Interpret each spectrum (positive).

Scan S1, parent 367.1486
strong (>30%): 349.1393 [C17H21N2O6+ loss of H2O] 367.1507 [C17H23N2O7+ precursor]
medium (5-30%): 174.1128 [C8H16NO3+] 175.1154 317.1122 [C16H17N2O5+ loss of CH6O2] 321.1447 [C16H21N2O5+ loss of CH2O2] 331.1267 335.1242 [C16H19N2O6+ loss of CH4O] 349.1002 350.1246 [C17H20NO7+ loss of NH3]
Which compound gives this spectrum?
Ion formula C17H23N2O7+; adduct and structure open. A better scan would help confirm this. (p = 0.97). It comes off at 2.2 min.

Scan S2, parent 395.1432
strong (>30%): 377.1328 [C18H21N2O7+ loss of H2O] 395.1432 [C18H23N2O8+ precursor]
medium (5-30%): 317.1496 [C17H21N2O4+ loss of CH2O4] 331.1251 [C14H21NO8+•] 335.1237 [C16H19N2O6+ loss of C2H4O2] 349.1378 [C17H21N2O6+ loss of CH2O2] 359.1195 363.1168 377.1731 378.1258
Which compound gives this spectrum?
Best ion formula, uncertain: C18H23N2O8+. (p = 0.64). It comes off at 2.2 min.

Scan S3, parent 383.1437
strong (>30%): 365.1346 [C17H21N2O7+ loss of H2O] 383.1432 [C17H23N2O8+ precursor]
medium (5-30%): 305.1120 [C15H17N2O5+ loss of C2H6O3] 319.1248 [C13H21NO8+•] 347.0797 347.1215 348.1106 351.1196 [C16H19N2O7+ loss of CH4O] 365.0933 366.1225
What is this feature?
Best ion formula, uncertain: C17H23N2O8+. A better scan would help confirm this. (p = 0.88). It comes off at 2.2 min.

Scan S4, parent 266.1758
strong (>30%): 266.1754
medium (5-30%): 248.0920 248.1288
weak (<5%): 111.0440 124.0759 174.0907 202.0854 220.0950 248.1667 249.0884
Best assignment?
Ion formula C15H24NO3+; adduct and structure open. It comes off at 2.3 min.

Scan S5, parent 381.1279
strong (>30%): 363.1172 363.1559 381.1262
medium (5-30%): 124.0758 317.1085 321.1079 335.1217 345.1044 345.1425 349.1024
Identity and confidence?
Losses from the precursor: H2O to 363.1172, CH4O to 349.1024, CH2O2 to 335.1217, C2H4O2 to 321.1079. Small ions: 124.0758 C7H10NO+. It comes off at 2.3 min.

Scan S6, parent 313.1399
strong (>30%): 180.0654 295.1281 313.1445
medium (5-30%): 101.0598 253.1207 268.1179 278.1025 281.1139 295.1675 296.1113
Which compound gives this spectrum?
Losses from the precursor: CH4O to 281.1139, H2O + NH3 to 278.1025, CH3NO to 268.1179. Small ions: 101.0598 C5H9O2+. It comes off at 2.3 min.

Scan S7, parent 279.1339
strong (>30%): 279.1353 [C14H19N2O4+ precursor]
medium (5-30%): 219.0573 229.0977 [C13H13N2O2+ loss of CH6O2] 233.1296 [C13H17N2O2+ loss of CH2O2] 247.1078 [C13H15N2O3+ loss of CH4O] 261.1235 [C14H17N2O3+ loss of H2O]
weak (<5%): 217.0979 [C12H13N2O2+ loss of C2H6O2] 235.1442 [C13H19N2O2+ loss of CO2] 261.0877 262.1063 [C14H16NO4+ loss of NH3]
What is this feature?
Ion formula C14H19N2O4+; adduct and structure open. A better scan would help confirm this. (p = 0.93). It comes off at 2.3 min.

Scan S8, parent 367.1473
strong (>30%): 349.1399 [C17H21N2O6+ loss of H2O] 367.1503 [C17H23N2O7+ precursor]
medium (5-30%): 303.1306 [C13H21NO7+•] 317.1133 [C16H17N2O5+ loss of CH6O2] 321.1433 [C16H21N2O5+ loss of CH2O2] 331.1272 [C17H19N2O5+ loss of 2 H2O] 335.1230 [C16H19N2O6+ loss of CH4O] 349.1005 349.1776 350.1237 [C17H20NO7+ loss of NH3]
What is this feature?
Best ion formula, uncertain: C17H23N2O7+. (p = 0.69). It comes off at 2.3 min.

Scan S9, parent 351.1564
strong (>30%): 351.1563 [C17H23N2O6+ precursor]
medium (5-30%): 305.1105 319.1289 [C16H19N2O5+ loss of CH4O] 333.1068 333.1441 [C17H21N2O5+ loss of H2O]
weak (<5%): 289.1546 [C16H21N2O3+ loss of CH2O3] 291.1340 [C15H19N2O4+ loss of C2H4O2] 301.1171 [C16H17N2O4+ loss of CH6O2] 305.1489 [C16H21N2O4+ loss of CH2O2] 315.1314
Annotation?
Best ion formula, uncertain: C17H23N2O6+. (p = 0.85). It comes off at 2.3 min.

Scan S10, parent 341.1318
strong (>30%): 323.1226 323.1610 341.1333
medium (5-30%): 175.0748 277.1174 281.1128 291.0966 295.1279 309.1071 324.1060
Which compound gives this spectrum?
Likely metal adduct ion. (p = 0.56). It comes off at 2.3 min.

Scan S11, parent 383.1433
strong (>30%): 351.1185 [C16H19N2O7+ loss of CH4O] 365.1329 [C17H21N2O7+ loss of H2O] 383.1426 [C17H23N2O8+ precursor]
medium (5-30%): 114.0914 [C6H12NO+] 305.1101 [C12H19NO8+•] 323.1210 333.1098 [C16H17N2O6+ loss of CH6O2] 347.1219 348.1085 [C17H18NO7+ loss of H2O + NH3] 366.1210
Best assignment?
Best ion formula, uncertain: C17H23N2O8+. A better scan would help confirm this. (p = 0.86). It comes off at 2.3 min.

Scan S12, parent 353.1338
strong (>30%): 335.1233 [C16H19N2O6+ loss of H2O] 353.1333 [C16H21N2O7+ precursor]
medium (5-30%): 114.0914 [C6H12NO+] 275.1023 [C14H15N2O4+ loss of C2H6O3] 289.1136 307.1278 [C15H19N2O5+ loss of CH2O2] 317.1104 321.1082 [C15H17N2O6+ loss of CH4O] 335.1618 336.1046
What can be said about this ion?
Best ion formula, uncertain: C16H21N2O7+. (p = 0.87). It comes off at 2.4 min.

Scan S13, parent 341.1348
strong (>30%): 112.0871 114.0912 [C6H12NO+] 195.1134 [C10H15N2O2+] 279.1703 309.1082 [C14H17N2O6+ loss of CH4O] 323.1230 [C15H19N2O6+ loss of H2O] 323.1617 324.1088 [C15H18NO7+ loss of NH3] 341.1326 [C15H21N2O7+ precursor]
medium (5-30%): 309.1458
Which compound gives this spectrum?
Best ion formula, uncertain: C15H21N2O7+. (p = 0.84). It comes off at 2.4 min.

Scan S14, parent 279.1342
strong (>30%): 279.1357 [C14H19N2O4+ precursor]
medium (5-30%): 163.0867 [C9H11N2O+] 219.0573 247.1080 [C13H15N2O3+ loss of CH4O] 261.1235 [C14H17N2O3+ loss of H2O]
weak (<5%): 216.1014 [C13H14NO2+ loss of CH5NO2] 219.1150 233.1290 [C13H17N2O2+ loss of CH2O2] 235.1447 [C13H19N2O2+ loss of CO2] 261.0883
Best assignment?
Ion formula C14H19N2O4+; adduct and structure open. A better scan would help confirm this. (p = 0.93). It comes off at 2.4 min.

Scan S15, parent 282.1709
strong (>30%): 282.1706 [C15H24NO4+ precursor]
medium (5-30%): 197.0444 264.1236
weak (<5%): 114.0914 [C6H12NO+] 127.0392 [C6H7O3+] 208.1330 [C12H18NO2+ loss of C3H6O2] 222.1116 [C12H16NO3+ loss of C3H8O] 222.1491 [C13H20NO2+ loss of C2H4O2] 264.0869 264.1606 [C15H22NO3+ loss of H2O]
Identity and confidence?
C15H24NO4+; most likely C15H23NO4 as [M+H]+. No structure assigned. (p = 0.82). It comes off at 2.4 min.

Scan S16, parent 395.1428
strong (>30%): 114.0915 [C6H12NO+] 377.1325 [C18H21N2O7+ loss of H2O] 395.1433 [C18H23N2O8+ precursor]
medium (5-30%): 317.1102 [C13H19NO8+•] 331.1236 335.1215 349.1375 359.1194 363.1190 [C17H19N2O7+ loss of CH4O] 377.1748
Which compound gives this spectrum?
Best ion formula, uncertain: C18H23N2O8+. A better scan would help confirm this. (p = 0.53). It comes off at 2.4 min.

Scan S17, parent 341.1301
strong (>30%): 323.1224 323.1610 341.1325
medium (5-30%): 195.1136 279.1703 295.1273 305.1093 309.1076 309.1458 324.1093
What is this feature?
Likely metal adduct ion. (p = 0.56). It comes off at 2.4 min.

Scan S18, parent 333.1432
strong (>30%): 315.1334 [C17H19N2O4+ loss of H2O] 333.1450 [C17H21N2O5+ precursor]
medium (5-30%): 241.0986 255.1137 [C15H15N2O2+ loss of C2H6O3] 283.1078 [C16H15N2O3+ loss of CH6O2] 301.1178 [C16H17N2O4+ loss of CH4O]
weak (<5%): 227.1199 273.1246 [C15H17N2O3+ loss of C2H4O2] 287.1388 [C16H19N2O3+ loss of CH2O2] 315.1678
Annotation?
C17H21N2O5+; most likely C17H20N2O5 as [M+H]+. No structure assigned. (p = 0.87). It comes off at 2.4 min.

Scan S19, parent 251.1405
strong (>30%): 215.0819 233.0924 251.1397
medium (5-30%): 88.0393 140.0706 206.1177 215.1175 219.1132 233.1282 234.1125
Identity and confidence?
C13H19N2O3+; most likely C13H18N2O3 as [M+H]+. No structure assigned. It comes off at 2.4 min.

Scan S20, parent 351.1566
strong (>30%): 351.1561 [C17H23N2O6+ precursor]
medium (5-30%): 273.1227 [C15H17N2O3+ loss of C2H6O3] 291.1351 [C15H19N2O4+ loss of C2H4O2] 301.1185 [C16H17N2O4+ loss of CH6O2] 305.1144 [C15H17N2O5+ loss of C2H6O] 319.1294 [C16H19N2O5+ loss of CH4O] 333.1060 333.1444 [C17H21N2O5+ loss of H2O] 334.1320
weak (<5%): 315.1332 [C17H19N2O4+ loss of 2 H2O]
Annotation?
Best ion formula, uncertain: C17H23N2O6+. (p = 0.75). It comes off at 2.4 min.

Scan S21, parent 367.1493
strong (>30%): 335.1237 [C16H19N2O6+ loss of CH4O] 349.1396 [C17H21N2O6+ loss of H2O] 367.1497 [C17H23N2O7+ precursor]
medium (5-30%): 289.1182 [C15H17N2O4+ loss of C2H6O3] 303.0959 307.1283 [C15H19N2O5+ loss of C2H4O2] 317.1131 [C16H17N2O5+ loss of CH6O2] 331.1245 349.1002 350.1253 [C17H20NO7+ loss of NH3]
What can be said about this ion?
C17H23N2O7+; most likely C17H22N2O7 as [M+H]+. No structure assigned. A better scan would help confirm this. (p = 0.73). It comes off at 2.5 min.

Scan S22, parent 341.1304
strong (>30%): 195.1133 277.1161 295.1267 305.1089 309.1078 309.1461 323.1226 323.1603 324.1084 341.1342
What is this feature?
Likely metal adduct ion. (p = 0.56). It comes off at 2.5 min.

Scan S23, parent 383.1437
strong (>30%): 122.0711 351.1190 [C16H19N2O7+ loss of CH4O] 365.1332 [C17H21N2O7+ loss of H2O] 365.1780 383.1430 [C17H23N2O8+ precursor]
medium (5-30%): 305.1122 [C15H17N2O5+ loss of C2H6O3] 319.1252 [C13H21NO8+•] 333.1080 [C16H17N2O6+ loss of CH6O2] 337.1392 [C16H21N2O6+ loss of CH2O2] 347.1196
What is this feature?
Best ion formula, uncertain: C17H23N2O8+. A better scan would help confirm this. (p = 0.86). It comes off at 2.5 min.

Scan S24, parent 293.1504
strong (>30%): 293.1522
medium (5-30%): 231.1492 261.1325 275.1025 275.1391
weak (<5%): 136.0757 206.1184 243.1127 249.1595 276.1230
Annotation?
Losses from the precursor: NH3 to 276.1230, H2O to 275.1391, CO2 to 249.1595. Small ions: 136.0757 C8H10NO+. Commonly read as 136.0757 (tyrosine immonium), though other structures fit. It comes off at 2.5 min.

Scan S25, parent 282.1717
strong (>30%): 282.1705 [C15H24NO4+ precursor]
medium (5-30%): 264.1233
weak (<5%): 204.1017 [C12H14NO2+ loss of C3H10O2] 208.1333 [C12H18NO2+ loss of C3H6O2] 232.0962 246.1118 250.0694 250.1069 250.1447 [C14H20NO3+ loss of CH4O] 264.1598 [C15H22NO3+ loss of H2O]
Identity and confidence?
C15H24NO4+; most likely C15H23NO4 as [M+H]+. No structure assigned. (p = 0.85). It comes off at 2.5 min.

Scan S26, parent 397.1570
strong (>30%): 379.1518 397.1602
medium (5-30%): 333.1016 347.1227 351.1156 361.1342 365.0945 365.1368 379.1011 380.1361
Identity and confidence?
Losses from the precursor: C2H6O to 351.1156. It comes off at 2.5 min.

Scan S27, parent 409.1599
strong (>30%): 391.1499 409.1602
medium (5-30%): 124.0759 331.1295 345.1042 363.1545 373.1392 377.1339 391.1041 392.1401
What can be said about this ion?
Losses from the precursor: H2O to 391.1499, CH4O to 377.1339, 2 H2O to 373.1392, CH2O2 to 363.1545. Small ions: 124.0759 C7H10NO+. It comes off at 2.5 min.

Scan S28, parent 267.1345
strong (>30%): 267.1353 [C13H19N2O4+ precursor]
medium (5-30%): 177.1385 [C11H17N2+ loss of C2H2O4] 204.1016 [C12H14NO2+ loss of CH5NO2] 221.1312 222.1123 [C12H16NO3+ loss of CH3NO] 235.1086 [C12H15N2O3+ loss of CH4O] 249.0902 249.1248 249.1586 250.1068 [C13H16NO4+ loss of NH3]
Identity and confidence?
Ion formula C13H19N2O4+; adduct and structure open. (p = 0.91). It comes off at 2.5 min.

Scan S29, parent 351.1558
strong (>30%): 351.1560 [C17H23N2O6+ precursor]
medium (5-30%): 273.1227 [C15H17N2O3+ loss of C2H6O3] 291.1337 [C15H19N2O4+ loss of C2H4O2] 301.1185 [C16H17N2O4+ loss of CH6O2] 305.1472 319.1291 [C16H19N2O5+ loss of CH4O] 333.1064 333.1441 [C17H21N2O5+ loss of H2O] 333.1864 334.1310
What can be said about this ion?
Best ion formula, uncertain: C17H23N2O6+. (p = 0.85). It comes off at 2.5 min.

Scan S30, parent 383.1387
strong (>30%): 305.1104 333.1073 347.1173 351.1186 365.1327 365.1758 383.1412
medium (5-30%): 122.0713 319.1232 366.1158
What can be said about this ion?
Reads as calcium adduct ion (CaC12H29N3O6S+). A better scan would help confirm this. (p = 0.71). It comes off at 2.5 min.

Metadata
Source given for the study: environmental samples
MS platform: Q Exactive
Extract: solid phase extraction (PPL), methanol
Method: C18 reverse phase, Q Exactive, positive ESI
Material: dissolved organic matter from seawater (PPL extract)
Study: Lab ETNP 2017 and 2018
Tags: DOM, marine metabolomes
Repository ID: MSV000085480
